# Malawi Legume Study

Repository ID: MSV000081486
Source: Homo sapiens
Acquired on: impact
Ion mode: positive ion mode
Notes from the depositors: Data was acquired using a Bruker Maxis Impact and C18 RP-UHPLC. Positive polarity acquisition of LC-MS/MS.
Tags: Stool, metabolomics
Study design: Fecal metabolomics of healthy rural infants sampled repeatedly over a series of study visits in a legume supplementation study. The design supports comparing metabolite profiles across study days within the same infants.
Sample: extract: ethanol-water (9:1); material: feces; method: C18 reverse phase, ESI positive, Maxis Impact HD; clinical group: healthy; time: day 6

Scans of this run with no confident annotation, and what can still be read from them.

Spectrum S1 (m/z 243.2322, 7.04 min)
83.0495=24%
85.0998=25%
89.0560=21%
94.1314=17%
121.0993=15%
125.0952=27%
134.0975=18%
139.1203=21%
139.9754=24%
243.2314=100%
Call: C15H31O2+; most likely C15H30O2 as [M+H]+. No structure assigned.

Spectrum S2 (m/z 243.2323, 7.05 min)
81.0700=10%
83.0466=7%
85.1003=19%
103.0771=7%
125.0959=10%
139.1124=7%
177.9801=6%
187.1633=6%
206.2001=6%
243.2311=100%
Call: C15H31O2+; most likely C15H30O2 as [M+H]+. No structure assigned.

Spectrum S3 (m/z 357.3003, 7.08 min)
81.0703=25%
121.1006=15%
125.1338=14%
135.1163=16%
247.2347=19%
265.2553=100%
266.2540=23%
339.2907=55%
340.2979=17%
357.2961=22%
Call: Ion formula C21H41O4+; adduct and structure open. A better scan would help confirm this. Much of the strong signal is not assigned to this ion.

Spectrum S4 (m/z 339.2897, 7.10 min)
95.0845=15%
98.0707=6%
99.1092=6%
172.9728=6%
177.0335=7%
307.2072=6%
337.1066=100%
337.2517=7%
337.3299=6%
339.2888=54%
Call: Ion formula C21H39O3+; adduct and structure open. A better scan would help confirm this.

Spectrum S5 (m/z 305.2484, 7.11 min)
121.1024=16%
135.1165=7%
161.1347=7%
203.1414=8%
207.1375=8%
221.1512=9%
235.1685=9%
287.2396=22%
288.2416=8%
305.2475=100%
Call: Best ion formula, uncertain: C20H33O2+. A better scan would help confirm this.

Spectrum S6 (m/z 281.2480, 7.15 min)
81.0701=25% "C6H9+"
83.0849=33% "C6H11+ loss of C12H22O2"
97.0999=74%
111.1167=45% "C8H15+ loss of C10H18O2"
121.1003=22% "C9H13+ loss of C9H20O2"
179.1415=21%
245.2267=58% "C18H29+ loss of 2 H2O"
246.2321=21%
263.2360=100% "C18H31O+ loss of H2O"
264.2438=30%
Call: C18H33O2+; most likely C18H32O2 as [M+H]+. No structure assigned. Class: Fatty Acyls.

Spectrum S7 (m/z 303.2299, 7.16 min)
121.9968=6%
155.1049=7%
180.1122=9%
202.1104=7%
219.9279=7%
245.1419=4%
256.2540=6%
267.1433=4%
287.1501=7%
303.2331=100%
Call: Best ion formula, uncertain: C20H31O2+. A better scan would help confirm this.

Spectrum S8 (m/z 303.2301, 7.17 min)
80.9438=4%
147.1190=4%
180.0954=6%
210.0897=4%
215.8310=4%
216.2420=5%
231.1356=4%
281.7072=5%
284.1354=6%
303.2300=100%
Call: Best ion formula, uncertain: C18H32NaO2+. A better scan would help confirm this.

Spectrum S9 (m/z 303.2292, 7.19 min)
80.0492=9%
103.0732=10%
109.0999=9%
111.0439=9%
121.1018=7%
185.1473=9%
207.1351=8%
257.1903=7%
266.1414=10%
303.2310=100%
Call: Best ion formula, uncertain: C18H32NaO2+. A better scan would help confirm this.

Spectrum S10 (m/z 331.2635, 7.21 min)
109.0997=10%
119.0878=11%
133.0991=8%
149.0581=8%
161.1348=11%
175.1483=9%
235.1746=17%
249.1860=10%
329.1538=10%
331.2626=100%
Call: Ion formula C22H35O2+; adduct and structure open.

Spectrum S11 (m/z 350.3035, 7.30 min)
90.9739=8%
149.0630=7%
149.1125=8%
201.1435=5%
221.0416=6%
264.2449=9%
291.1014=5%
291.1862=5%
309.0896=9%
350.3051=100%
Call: Best ion formula, uncertain: C22H40NO2+. A better scan would help confirm this.

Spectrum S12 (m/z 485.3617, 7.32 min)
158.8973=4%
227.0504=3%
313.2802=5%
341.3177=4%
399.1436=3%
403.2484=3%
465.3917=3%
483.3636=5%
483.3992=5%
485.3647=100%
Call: Best ion formula, uncertain: C31H49O4+. A better scan would help confirm this.

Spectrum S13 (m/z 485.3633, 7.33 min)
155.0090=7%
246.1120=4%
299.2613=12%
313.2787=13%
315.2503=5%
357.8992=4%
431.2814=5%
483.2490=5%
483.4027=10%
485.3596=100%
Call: Best ion formula, uncertain: C31H49O4+. A better scan would help confirm this.

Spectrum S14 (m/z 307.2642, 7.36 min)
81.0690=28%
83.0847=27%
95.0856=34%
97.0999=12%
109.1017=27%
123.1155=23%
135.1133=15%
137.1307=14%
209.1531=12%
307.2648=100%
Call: Ion formula C20H35O2+; adduct and structure open. A better scan would help confirm this.

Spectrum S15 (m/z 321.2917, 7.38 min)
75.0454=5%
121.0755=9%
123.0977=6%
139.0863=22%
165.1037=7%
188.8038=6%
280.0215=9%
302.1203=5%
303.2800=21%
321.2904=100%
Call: Ranked ion formulas (unconfirmed): C20H37N2O+ (40% of fragment height). Top candidate: [M+H]+ of C20H36N2O. If C20H37N2O+: main product ions: 303.2800 C20H35N2+, 165.1037 C9H13N2O+, 139.0863 C7H11N2O+, 121.0755 C7H9N2+. Mass differences fit H2O to 303.2800.
